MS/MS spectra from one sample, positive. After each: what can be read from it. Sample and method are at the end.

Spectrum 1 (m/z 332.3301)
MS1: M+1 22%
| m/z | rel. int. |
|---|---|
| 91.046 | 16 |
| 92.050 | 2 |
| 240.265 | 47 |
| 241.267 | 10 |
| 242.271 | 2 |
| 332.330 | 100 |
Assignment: The ion is C23H42N+. This scan alone may not settle the call. Retention 8.1 min. CE 15.

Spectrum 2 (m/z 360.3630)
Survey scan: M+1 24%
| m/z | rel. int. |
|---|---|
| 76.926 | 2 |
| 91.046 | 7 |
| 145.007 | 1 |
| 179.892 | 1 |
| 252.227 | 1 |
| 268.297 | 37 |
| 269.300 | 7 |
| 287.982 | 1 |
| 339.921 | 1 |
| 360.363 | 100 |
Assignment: [M]+ of C25H46N; probably Cetalkonium, CCCCCCCCCCCCCCCC[N+](C)(C)Cc1ccccc1 or a near isomer. This scan alone may not settle the call. (p = 0.77). Retention 8.1 min. CE 15.
Assigned peaks: m/z 360.363 C25H46N+ precursor; m/z 268.297 C18H38N+ loss of C7H8
Possible structures for C25H46N [M]+ (probability): Cetalkonium, CCCCCCCCCCCCCCCC[N+](C)(C)Cc1ccccc1 (77%); none of these (23%)

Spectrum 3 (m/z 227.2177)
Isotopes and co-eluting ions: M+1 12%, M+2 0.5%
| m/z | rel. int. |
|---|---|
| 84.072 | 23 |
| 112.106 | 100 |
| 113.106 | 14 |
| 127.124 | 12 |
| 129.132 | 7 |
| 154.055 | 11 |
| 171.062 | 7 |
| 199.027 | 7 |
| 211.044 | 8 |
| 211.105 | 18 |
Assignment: No confident match or formula. Retention 8.1 min. CE 15.

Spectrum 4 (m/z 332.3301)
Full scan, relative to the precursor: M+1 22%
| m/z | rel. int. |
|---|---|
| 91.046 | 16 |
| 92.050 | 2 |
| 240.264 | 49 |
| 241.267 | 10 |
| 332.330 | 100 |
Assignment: The ion is C23H42N+. This scan alone may not settle the call. Retention 8.1 min. CE 15.

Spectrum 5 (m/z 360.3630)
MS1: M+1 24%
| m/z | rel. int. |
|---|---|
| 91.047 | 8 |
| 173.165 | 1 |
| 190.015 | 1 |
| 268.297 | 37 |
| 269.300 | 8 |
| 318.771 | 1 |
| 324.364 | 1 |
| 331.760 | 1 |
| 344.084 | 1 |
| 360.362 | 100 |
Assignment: Cetalkonium, CCCCCCCCCCCCCCCC[N+](C)(C)Cc1ccccc1 or a close isomer (C25H46N, [M]+). This scan alone may not settle the call. (p = 0.90). Retention 8.1 min. CE 15.
Assigned peaks: m/z 360.362 C25H46N+ precursor; m/z 268.297 C18H38N+ loss of C7H8
Possible structures for C25H46N [M]+ (probability): Cetalkonium, CCCCCCCCCCCCCCCC[N+](C)(C)Cc1ccccc1 (90%); none of these (10%)

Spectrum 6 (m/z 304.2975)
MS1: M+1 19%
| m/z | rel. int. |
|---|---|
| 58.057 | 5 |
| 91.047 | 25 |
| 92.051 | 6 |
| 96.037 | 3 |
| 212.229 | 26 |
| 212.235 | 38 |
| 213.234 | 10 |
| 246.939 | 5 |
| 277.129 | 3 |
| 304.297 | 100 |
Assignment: The ion is C21H38N+. This scan alone may not settle the call. Retention 8.1 min. CE 15.

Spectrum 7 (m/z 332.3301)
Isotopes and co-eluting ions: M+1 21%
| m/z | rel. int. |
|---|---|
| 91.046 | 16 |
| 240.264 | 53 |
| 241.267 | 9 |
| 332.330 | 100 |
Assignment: The ion is C23H42N+. This scan alone may not settle the call. Retention 8.1 min. CE 15.

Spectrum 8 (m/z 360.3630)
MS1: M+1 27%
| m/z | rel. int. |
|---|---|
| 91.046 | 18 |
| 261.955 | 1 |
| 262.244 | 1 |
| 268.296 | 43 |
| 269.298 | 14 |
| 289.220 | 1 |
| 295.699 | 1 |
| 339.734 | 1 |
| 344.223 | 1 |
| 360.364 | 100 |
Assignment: Cetalkonium, CCCCCCCCCCCCCCCC[N+](C)(C)Cc1ccccc1 or a close isomer (C25H46N, [M]+). This scan alone may not settle the call. (p = 0.90). Retention 8.1 min. CE 15.
Assigned peaks: m/z 360.364 C25H46N+ precursor; m/z 268.296 C18H38N+ loss of C7H8
Possible structures for C25H46N [M]+ (probability): Cetalkonium, CCCCCCCCCCCCCCCC[N+](C)(C)Cc1ccccc1 (90%); none of these (10%)

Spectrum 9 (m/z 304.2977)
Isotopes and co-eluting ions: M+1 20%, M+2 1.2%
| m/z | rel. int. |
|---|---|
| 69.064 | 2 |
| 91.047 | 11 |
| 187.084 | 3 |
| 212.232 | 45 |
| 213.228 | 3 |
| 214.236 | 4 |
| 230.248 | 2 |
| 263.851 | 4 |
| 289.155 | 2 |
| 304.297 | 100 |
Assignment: The ion is C21H38N+. This scan alone may not settle the call. Retention 8.1 min. CE 15.

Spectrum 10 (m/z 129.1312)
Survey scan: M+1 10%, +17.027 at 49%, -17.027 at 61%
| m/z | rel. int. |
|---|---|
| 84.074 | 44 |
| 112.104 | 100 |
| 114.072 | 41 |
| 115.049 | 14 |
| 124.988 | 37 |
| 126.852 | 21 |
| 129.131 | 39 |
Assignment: Neutral losses: NH3 to 112.104, C2H7N to 84.074. Retention 8.1 min. CE 15.

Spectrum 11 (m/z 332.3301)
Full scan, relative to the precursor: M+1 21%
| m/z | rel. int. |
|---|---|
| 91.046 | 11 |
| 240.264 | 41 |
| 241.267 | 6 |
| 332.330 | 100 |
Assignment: The ion is C23H42N+. This scan alone may not settle the call. Retention 8.1 min. CE 15.

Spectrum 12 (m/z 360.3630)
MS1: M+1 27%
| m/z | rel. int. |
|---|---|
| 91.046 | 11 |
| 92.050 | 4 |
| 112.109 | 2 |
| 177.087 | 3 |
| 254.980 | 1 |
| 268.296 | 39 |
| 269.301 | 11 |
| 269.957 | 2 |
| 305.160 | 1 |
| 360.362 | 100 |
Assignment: Tentatively Cetalkonium, CCCCCCCCCCCCCCCC[N+](C)(C)Cc1ccccc1 or a related isomer (C25H46N, [M]+). (p = 0.64). Retention 8.1 min. CE 15.
Assigned peaks: m/z 360.362 C25H46N+ precursor; m/z 268.296 C18H38N+ loss of C7H8
Possible structures for C25H46N [M]+ (probability): Cetalkonium, CCCCCCCCCCCCCCCC[N+](C)(C)Cc1ccccc1 (64%); none of these (36%)

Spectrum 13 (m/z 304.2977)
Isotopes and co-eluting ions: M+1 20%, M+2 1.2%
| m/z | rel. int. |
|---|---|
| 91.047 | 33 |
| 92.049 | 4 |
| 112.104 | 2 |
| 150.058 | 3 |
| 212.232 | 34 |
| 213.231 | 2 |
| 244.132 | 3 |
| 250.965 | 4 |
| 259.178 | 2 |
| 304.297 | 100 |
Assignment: The ion is C21H38N+. Retention 8.1 min. CE 15.

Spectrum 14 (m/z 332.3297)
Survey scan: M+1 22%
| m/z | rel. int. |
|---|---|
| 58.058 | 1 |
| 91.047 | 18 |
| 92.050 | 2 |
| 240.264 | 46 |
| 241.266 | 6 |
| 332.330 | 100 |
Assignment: The ion is C23H42N+. This scan alone may not settle the call. Retention 8.2 min. CE 15.

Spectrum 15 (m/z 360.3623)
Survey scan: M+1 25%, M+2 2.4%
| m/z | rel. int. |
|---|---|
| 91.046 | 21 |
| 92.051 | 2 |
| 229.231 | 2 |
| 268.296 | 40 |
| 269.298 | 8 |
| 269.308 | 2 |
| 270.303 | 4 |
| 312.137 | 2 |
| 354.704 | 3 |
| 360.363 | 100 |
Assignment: Tentatively Cetalkonium, CCCCCCCCCCCCCCCC[N+](C)(C)Cc1ccccc1 or a related isomer (C25H46N, [M]+). (p = 0.64). Retention 8.2 min. CE 15.
Assigned peaks: m/z 360.363 C25H46N+ precursor; m/z 268.296 C18H38N+ loss of C7H8
Possible structures for C25H46N [M]+ (probability): Cetalkonium, CCCCCCCCCCCCCCCC[N+](C)(C)Cc1ccccc1 (64%); none of these (36%)

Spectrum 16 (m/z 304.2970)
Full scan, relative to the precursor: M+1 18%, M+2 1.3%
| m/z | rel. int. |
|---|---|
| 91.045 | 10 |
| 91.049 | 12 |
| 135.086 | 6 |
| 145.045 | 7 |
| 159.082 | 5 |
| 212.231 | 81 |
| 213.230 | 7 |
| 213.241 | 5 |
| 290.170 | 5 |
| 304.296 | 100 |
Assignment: The ion is C21H38N+. This scan alone may not settle the call. Retention 8.2 min. CE 15.

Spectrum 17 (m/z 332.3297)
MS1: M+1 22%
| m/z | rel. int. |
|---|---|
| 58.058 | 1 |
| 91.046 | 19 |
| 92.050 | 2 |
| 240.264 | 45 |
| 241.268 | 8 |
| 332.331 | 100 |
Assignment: The ion is C23H42N+. This scan alone may not settle the call. Retention 8.2 min. CE 15.

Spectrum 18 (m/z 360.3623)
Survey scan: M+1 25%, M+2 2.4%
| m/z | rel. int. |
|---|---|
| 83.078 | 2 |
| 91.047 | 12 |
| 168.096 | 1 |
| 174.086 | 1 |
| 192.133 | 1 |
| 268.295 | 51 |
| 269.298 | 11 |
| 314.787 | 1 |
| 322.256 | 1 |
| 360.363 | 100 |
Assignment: The ion is C25H46N+. This scan alone may not settle the call. Retention 8.2 min. CE 15.

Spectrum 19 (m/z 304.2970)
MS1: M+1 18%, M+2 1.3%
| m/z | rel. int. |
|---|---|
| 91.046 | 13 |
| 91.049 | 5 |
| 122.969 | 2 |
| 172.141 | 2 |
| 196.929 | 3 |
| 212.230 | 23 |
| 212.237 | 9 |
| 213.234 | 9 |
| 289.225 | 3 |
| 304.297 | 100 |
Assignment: The ion is C21H38N+. This scan alone may not settle the call. Retention 8.2 min. CE 15.

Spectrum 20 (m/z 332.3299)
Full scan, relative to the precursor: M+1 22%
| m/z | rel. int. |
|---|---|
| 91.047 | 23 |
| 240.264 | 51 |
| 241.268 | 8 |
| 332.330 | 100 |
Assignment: The ion is C23H42N+. This scan alone may not settle the call. Retention 8.2 min. CE 15.

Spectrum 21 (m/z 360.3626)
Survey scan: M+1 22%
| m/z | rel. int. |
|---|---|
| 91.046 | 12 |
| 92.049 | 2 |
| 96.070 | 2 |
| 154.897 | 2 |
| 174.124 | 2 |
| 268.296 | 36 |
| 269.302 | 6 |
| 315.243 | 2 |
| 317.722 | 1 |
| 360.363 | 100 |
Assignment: Tentatively Cetalkonium, CCCCCCCCCCCCCCCC[N+](C)(C)Cc1ccccc1 or a related isomer (C25H46N, [M]+). (p = 0.65). Retention 8.2 min. CE 15.
Assigned peaks: m/z 360.363 C25H46N+ precursor; m/z 268.296 C18H38N+ loss of C7H8
Possible structures for C25H46N [M]+ (probability): Cetalkonium, CCCCCCCCCCCCCCCC[N+](C)(C)Cc1ccccc1 (65%); none of these (35%)

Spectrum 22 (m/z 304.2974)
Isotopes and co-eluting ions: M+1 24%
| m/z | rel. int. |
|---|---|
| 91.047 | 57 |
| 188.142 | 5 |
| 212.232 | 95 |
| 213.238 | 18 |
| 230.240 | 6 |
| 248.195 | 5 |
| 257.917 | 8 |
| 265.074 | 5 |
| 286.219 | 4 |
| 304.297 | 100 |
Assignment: The ion is C21H38N+. This scan alone may not settle the call. Some main peaks are unassigned, so the spectrum may be mixed. Retention 8.2 min. CE 15.

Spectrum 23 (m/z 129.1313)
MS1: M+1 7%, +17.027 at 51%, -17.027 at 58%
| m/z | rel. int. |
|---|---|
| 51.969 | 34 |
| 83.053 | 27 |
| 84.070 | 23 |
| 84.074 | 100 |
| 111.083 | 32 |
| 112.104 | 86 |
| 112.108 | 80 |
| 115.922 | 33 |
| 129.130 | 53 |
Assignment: Neutral losses: NH3 to 112.104, C2H7N to 84.074. Retention 8.2 min. CE 15.

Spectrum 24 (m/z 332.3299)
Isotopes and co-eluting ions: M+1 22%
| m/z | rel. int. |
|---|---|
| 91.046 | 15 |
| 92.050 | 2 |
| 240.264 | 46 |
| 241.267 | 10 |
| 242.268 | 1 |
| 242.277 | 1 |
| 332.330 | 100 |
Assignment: The ion is C23H42N+. This scan alone may not settle the call. Retention 8.2 min. CE 15.

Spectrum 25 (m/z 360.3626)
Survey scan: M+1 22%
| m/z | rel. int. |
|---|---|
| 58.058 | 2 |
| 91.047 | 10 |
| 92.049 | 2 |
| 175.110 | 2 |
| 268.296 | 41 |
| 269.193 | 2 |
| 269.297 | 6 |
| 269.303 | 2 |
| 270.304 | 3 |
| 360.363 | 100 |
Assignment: Tentatively Cetalkonium, CCCCCCCCCCCCCCCC[N+](C)(C)Cc1ccccc1 or a related isomer (C25H46N, [M]+). (p = 0.65). Retention 8.2 min. CE 15.
Assigned peaks: m/z 360.363 C25H46N+ precursor; m/z 268.296 C18H38N+ loss of C7H8
Possible structures for C25H46N [M]+ (probability): Cetalkonium, CCCCCCCCCCCCCCCC[N+](C)(C)Cc1ccccc1 (65%); none of these (35%)

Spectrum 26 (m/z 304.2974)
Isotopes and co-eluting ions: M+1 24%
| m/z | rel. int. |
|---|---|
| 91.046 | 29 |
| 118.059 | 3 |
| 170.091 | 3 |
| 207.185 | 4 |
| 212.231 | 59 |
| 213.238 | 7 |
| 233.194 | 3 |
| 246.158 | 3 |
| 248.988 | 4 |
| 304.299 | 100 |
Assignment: The ion is C21H38N+. This scan alone may not settle the call. Retention 8.2 min. CE 15.

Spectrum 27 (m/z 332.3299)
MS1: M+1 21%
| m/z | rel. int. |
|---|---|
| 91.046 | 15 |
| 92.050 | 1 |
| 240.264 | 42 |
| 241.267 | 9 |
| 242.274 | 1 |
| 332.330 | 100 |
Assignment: The ion is C23H42N+. This scan alone may not settle the call. Retention 8.2 min. CE 15.

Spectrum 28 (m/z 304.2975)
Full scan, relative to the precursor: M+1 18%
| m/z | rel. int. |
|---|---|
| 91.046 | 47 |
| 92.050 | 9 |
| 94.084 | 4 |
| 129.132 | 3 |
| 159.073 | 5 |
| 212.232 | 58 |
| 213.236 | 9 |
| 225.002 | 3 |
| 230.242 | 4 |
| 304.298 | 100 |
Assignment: The ion is C21H38N+. This scan alone may not settle the call. Some main peaks are unassigned, so the spectrum may be mixed. Retention 8.2 min. CE 15.

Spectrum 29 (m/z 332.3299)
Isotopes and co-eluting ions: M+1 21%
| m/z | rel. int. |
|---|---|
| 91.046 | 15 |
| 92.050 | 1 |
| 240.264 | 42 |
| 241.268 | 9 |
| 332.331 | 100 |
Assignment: The ion is C23H42N+. This scan alone may not settle the call. Retention 8.2 min. CE 15.

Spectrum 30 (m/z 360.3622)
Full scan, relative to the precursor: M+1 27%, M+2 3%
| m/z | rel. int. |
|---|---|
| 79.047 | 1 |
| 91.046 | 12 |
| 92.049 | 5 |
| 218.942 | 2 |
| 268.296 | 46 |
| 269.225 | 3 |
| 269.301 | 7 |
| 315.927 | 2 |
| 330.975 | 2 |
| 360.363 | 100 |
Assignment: Tentatively Cetalkonium, CCCCCCCCCCCCCCCC[N+](C)(C)Cc1ccccc1 or a related isomer (C25H46N, [M]+). (p = 0.64). Retention 8.2 min. CE 15.
Assigned peaks: m/z 360.363 C25H46N+ precursor; m/z 268.296 C18H38N+ loss of C7H8
Possible structures for C25H46N [M]+ (probability): Cetalkonium, CCCCCCCCCCCCCCCC[N+](C)(C)Cc1ccccc1 (64%); none of these (36%)

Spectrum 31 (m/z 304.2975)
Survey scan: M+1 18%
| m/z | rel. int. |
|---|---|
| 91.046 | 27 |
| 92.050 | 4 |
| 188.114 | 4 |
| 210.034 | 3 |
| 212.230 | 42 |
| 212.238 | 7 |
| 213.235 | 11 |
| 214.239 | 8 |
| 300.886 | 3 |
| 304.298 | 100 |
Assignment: The ion is C21H38N+. Retention 8.2 min. CE 15.

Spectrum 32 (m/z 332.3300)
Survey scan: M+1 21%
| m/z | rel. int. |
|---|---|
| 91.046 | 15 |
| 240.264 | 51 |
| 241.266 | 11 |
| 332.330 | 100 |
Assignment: The ion is C23H42N+. This scan alone may not settle the call. Retention 8.2 min. CE 15.

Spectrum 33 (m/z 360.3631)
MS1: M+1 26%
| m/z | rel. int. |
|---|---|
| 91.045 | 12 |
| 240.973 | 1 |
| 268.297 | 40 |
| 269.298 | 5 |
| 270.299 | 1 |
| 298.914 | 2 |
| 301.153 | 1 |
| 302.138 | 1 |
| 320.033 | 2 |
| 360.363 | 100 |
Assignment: Cetalkonium, CCCCCCCCCCCCCCCC[N+](C)(C)Cc1ccccc1 or a close isomer (C25H46N, [M]+). This scan alone may not settle the call. (p = 0.90). Retention 8.3 min. CE 15.
Assigned peaks: m/z 360.363 C25H46N+ precursor; m/z 268.297 C18H38N+ loss of C7H8
Possible structures for C25H46N [M]+ (probability): Cetalkonium, CCCCCCCCCCCCCCCC[N+](C)(C)Cc1ccccc1 (90%); none of these (10%)

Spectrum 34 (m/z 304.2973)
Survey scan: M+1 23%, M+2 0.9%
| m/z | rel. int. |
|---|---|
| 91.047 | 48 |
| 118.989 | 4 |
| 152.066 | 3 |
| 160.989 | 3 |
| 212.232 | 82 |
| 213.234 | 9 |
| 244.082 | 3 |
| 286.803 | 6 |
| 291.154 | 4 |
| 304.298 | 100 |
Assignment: The ion is C21H38N+. This scan alone may not settle the call. Some main peaks are unassigned, so the spectrum may be mixed. Retention 8.3 min. CE 15.

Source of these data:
MS platform: Waters SYNAPT G2-S
